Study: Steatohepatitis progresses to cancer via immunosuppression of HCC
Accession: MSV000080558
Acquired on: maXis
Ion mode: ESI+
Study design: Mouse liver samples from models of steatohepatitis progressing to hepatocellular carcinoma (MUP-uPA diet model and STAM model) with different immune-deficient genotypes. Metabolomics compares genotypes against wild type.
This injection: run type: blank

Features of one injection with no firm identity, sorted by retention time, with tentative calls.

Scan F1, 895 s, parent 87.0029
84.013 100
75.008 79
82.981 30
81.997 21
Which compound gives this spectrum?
Likely inorganic or metal-containing ion. This scan alone may not settle the call.

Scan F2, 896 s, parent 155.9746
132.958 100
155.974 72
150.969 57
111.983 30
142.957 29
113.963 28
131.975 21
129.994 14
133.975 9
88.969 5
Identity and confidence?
Likely inorganic or metal-containing ion.

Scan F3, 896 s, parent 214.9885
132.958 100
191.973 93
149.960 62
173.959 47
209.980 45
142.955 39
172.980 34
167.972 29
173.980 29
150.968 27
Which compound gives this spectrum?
Likely inorganic or metal-containing ion.
